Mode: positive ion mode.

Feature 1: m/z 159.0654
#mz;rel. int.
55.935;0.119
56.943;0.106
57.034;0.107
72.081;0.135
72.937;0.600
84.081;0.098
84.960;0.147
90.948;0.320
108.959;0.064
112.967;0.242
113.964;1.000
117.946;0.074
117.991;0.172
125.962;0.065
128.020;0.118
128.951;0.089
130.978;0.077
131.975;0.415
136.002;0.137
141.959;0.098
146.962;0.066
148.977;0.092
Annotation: Best ion formula, uncertain: C7H11O4+. This scan alone may not settle the call. Much of the strong signal is not assigned to this ion. Observed at 13 s.

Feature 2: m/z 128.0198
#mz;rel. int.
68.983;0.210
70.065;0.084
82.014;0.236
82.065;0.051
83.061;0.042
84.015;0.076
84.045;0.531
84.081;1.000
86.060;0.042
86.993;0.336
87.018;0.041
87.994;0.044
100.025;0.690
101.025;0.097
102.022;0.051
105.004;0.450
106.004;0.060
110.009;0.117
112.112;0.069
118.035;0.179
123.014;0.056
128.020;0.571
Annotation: Likely magnesium adduct ion: MgC3H6NO3+. Observed at 15 s.

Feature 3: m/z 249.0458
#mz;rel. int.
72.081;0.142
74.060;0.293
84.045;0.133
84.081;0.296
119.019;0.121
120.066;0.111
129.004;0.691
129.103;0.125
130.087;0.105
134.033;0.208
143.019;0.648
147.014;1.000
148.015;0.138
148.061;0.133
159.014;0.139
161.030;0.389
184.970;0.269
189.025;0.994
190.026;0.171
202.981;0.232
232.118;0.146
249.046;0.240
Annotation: Losses from the precursor: C2H4O2 to 189.025. No confident formula. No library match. Observed at 18 s.

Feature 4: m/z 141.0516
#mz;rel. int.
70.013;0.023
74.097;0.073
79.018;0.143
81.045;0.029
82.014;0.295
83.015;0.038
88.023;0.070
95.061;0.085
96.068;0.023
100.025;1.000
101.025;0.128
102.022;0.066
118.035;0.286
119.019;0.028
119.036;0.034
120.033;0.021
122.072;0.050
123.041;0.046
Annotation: Low-mass fragments fit 95.061 C5H7N2+. No confident formula. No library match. Observed at 15 s.

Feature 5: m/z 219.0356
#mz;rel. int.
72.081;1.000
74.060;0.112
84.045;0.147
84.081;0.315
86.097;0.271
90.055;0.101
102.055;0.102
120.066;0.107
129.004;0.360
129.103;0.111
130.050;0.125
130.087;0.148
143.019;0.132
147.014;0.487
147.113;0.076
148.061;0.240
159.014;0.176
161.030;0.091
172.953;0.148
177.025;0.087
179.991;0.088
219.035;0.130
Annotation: Losses from the precursor: C2H4O2 to 159.014. Low-mass fragments fit 148.061 C5H10NO4+. No confident formula. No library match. Observed at 19 s.

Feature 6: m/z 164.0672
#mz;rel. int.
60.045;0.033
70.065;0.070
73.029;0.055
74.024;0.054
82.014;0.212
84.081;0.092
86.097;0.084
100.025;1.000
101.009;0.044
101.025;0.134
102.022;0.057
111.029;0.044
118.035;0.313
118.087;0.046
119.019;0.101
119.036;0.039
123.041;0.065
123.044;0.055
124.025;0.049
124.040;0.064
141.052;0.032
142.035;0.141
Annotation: Likely magnesium adduct ion: MgC6H10N3O+. This scan alone may not settle the call. Observed at 18 s.

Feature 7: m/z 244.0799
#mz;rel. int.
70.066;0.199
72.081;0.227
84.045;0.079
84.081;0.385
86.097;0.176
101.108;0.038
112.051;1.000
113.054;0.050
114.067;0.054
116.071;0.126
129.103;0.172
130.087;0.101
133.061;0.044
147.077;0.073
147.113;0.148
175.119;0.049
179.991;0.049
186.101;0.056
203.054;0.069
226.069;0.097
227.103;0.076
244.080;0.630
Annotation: Likely formula C8H15NO6 ([M+Na]+, ion C8H15NNaO6+). Observed at 17 s.

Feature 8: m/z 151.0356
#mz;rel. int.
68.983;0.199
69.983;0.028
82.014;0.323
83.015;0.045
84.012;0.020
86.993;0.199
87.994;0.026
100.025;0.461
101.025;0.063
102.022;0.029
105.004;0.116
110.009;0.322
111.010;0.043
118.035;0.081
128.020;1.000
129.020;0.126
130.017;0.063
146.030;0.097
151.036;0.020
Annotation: Likely magnesium adduct ion: MgC5H7N2O2+. Observed at 13 s.

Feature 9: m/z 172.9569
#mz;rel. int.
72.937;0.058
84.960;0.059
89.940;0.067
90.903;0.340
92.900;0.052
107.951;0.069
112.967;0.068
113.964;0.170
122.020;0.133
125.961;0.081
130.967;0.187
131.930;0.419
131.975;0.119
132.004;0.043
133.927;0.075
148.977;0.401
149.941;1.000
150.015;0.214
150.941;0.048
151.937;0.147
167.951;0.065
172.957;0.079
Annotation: Likely inorganic or metal-containing ion. Observed at 12 s.

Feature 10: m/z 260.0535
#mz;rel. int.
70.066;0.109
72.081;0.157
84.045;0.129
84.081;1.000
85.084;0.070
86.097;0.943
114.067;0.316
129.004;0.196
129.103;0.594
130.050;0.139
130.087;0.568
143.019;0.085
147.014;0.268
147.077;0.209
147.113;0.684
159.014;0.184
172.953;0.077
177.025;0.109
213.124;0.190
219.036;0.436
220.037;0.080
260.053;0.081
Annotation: Best ion formula, uncertain: C6H15NO8P+. This spectrum alone may not be enough to confirm it. Observed at 17 s.

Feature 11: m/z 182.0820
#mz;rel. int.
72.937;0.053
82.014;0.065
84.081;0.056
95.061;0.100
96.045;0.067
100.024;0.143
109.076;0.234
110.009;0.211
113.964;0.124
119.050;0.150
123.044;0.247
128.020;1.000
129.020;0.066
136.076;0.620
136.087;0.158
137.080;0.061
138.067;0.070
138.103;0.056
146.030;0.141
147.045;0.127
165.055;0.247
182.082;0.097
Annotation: [M+H]+ of C9H11NO3, probably Tyrosine, NC(Cc1ccc(O)cc1)C(=O)O. Much of the strong signal is not assigned to this ion. Observed at 18 s.

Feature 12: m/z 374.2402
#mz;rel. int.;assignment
70.066;0.230;C4H8N+
72.081;0.280;C4H10N+
84.045;0.092;C4H6NO+
84.081;0.843;C5H10N+
86.097;1.000;C5H12N+
116.071;0.114;C5H10NO2+
129.103;0.776;C6H13N2O+
130.087;0.758;C6H12NO2+
141.103;0.107;C7H13N2O+
147.077;0.109;C5H11N2O3+
147.113;0.978;C6H15N2O2+
155.118;0.104;C8H15N2O+
158.093;0.092;C6H12N3O2+
173.129;0.287;C8H17N2O2+
175.119;0.384;C6H15N4O2+ loss of C10H17NO3
183.113;0.217;C9H15N2O2+ loss of C7H17N3O3
200.140;0.357;C9H18N3O2+ loss of C7H14N2O3
201.124;0.513;C9H17N2O3+ loss of C7H15N3O2
228.135;0.092;C10H18N3O3+ loss of C6H14N2O2
260.197;0.259;C12H26N3O3+ loss of C4H6N2O2
357.214;0.121;C16H29N4O5+ loss of NH3
374.240;0.276;C16H32N5O5+ precursor
Annotation: [M+H]+ of C16H31N5O5; a weak lead is asparagylleucyllysine, CC(C)CC(NC(=O)C(N)CC(N)=O)C(=O)NC(CCCCN)C(=O)O or something close to it. Likely class: Polypeptides. Observed at 20 s.
Chance of each structure for C16H31N5O5 [M+H]+: asparagylleucyllysine, CC(C)CC(NC(=O)C(N)CC(N)=O)C(=O)NC(CCCCN)C(=O)O: 21% | asparagylisoleucyllysine, CCC(C)C(NC(=O)C(N)CC(N)=O)C(=O)NC(CCCCN)C(=O)O: 7% | something else: 72%

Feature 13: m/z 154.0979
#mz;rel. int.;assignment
82.014;0.061;
95.061;1.000;C5H7N2+ from *CCc1c[nH]cn1
96.064;0.057;
100.024;0.131;
110.072;0.085;C5H8N3+ loss of C2H4O
112.087;0.289;C5H10N3+ loss of C2H2O
118.035;0.030;
136.088;0.215;C7H10N3+ loss of H2O
137.072;0.030;
154.098;0.357;C7H12N3O+ precursor
Annotation: [M+H]+ of C7H11N3O, probably N-Acetylhistamine, CC(=O)NCCc1c[nH]cn1. Observed at 17 s.
Chance of each structure for C7H11N3O [M+H]+: N-Acetylhistamine, CC(=O)NCCc1c[nH]cn1: 72% | something else: 28%

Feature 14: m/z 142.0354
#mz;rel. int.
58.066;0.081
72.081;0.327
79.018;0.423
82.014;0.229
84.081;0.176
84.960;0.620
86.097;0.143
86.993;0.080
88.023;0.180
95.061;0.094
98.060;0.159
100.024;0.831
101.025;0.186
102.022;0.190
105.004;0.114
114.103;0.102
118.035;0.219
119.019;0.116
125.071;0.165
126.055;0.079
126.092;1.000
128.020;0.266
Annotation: Losses from the precursor: C2H2O to 100.024, C2H4O2 to 82.014. No confident formula. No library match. Observed at 20 s.

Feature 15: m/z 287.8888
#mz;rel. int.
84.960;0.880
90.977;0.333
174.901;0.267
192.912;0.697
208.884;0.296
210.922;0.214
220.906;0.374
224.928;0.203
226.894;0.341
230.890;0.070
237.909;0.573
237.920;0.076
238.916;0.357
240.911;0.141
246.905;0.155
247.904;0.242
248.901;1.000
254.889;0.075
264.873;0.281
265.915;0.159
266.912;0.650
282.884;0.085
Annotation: Likely inorganic or metal-containing ion. Observed at 11 s.

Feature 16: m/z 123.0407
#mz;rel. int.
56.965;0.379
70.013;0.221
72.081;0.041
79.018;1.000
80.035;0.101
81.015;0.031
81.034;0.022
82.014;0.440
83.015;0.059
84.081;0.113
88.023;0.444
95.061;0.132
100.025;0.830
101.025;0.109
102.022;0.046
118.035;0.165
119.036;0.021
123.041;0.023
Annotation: Likely magnesium adduct ion: MgC4H7N2O+. This scan alone may not settle the call. Observed at 14 s.

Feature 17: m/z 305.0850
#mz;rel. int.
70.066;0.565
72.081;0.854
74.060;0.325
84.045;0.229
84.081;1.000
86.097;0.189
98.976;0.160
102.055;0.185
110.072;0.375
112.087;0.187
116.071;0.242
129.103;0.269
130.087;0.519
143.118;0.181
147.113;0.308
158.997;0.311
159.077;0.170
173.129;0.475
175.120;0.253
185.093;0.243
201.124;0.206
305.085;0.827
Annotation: Low-mass fragments fit 159.077 C6H11N2O3+, 130.087 C6H12NO2+, 116.071 C5H10NO2+, 112.087 C5H10N3+, 110.072 C5H8N3+, 102.055 C4H8NO2+, 86.097 C5H12N+, 84.081 C5H10N+, 84.045 C4H6NO+, 74.060 C3H8NO+, 72.081 C4H10N+, 70.066 C4H8N+. Commonly read as 110.072 (histidine immonium), 86.097 (leucine or isoleucine immonium), 84.081 (lysine or pipecolate immonium), though other structures fit. No confident formula. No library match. Observed at 20 s.

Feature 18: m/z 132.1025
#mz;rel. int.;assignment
58.066;0.045;C3H8N+ loss of C3H6O2
59.073;0.038;
61.011;0.025;
69.070;0.093;C5H9+ loss of CH5NO2
70.066;0.440;C4H8N+ loss of C2H6O2
74.024;0.172;C2H4NO2+ loss of C4H10
82.014;0.020;
86.097;1.000;C5H12N+ loss of CH2O2
87.026;0.045;
87.100;0.063;
88.023;0.050;
88.039;0.099;C3H6NO2+ loss of C3H8
100.025;0.043;
115.087;0.039;
116.071;0.192;C5H10NO2+ loss of CH4
123.079;0.025;
132.102;0.336;C6H14NO2+ precursor
Annotation: [M+H]+ of C6H13NO2; a weak lead is Leucine, CC(C)CC(N)C(=O)O or something close to it. Likely class: Carboxylic acids and derivatives. Observed at 17 s.
Chance of each structure for C6H13NO2 [M+H]+: Leucine, CC(C)CC(N)C(=O)O: 64% | Isoleucine, CCC(C)C(N)C(=O)O: 3% | something else: 33%

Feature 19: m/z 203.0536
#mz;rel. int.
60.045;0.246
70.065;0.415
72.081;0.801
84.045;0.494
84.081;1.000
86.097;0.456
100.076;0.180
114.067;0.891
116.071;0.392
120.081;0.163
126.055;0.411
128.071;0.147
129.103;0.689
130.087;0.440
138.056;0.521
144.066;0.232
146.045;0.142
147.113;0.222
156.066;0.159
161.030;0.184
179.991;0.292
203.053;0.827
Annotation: Low-mass fragments fit 146.045 C5H8NO4+, 138.056 C7H8NO2+, 126.055 C6H8NO2+, 84.045 C4H6NO+, 60.045 C2H6NO+. Commonly read as 84.045 (glutamate or glutamine fragment), though other structures fit. No confident formula. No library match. Observed at 16 s.

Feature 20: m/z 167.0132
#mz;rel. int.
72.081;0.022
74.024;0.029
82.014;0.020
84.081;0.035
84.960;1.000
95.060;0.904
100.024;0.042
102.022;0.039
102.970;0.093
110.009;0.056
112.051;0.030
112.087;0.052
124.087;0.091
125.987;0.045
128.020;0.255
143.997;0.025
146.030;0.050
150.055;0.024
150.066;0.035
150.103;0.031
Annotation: Likely calcium adduct ion: CaC5H7N2O2+. This scan alone may not settle the call. Observed at 18 s.

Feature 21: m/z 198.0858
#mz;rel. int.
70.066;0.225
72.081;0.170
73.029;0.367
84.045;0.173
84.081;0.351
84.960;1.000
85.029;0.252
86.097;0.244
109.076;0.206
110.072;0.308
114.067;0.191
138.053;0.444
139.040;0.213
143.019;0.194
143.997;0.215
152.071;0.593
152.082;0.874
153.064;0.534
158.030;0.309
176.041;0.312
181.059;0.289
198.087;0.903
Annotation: Best ion formula, uncertain: C6H13N3NaO3+. This scan alone may not settle the call. Observed at 16 s.

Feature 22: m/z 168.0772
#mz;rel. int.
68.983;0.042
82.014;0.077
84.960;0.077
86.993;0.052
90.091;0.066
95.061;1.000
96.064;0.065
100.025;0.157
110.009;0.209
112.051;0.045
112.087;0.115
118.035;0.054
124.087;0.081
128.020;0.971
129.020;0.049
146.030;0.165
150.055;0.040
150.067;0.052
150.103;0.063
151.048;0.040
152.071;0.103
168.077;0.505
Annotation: [M+H]+ of C7H9N3O2, probably Spinacine, O=C(O)C1Cc2[nH]cnc2CN1. Observed at 15 s.

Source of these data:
Source: Mus musculus
Instrument: Q-Exactive
Preparation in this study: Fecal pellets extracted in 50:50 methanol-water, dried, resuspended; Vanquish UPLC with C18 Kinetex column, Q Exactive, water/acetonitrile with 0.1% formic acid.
Material: feces
Study: assorted dataset
Tags: hypoxia atherosclerosis sleep apnea
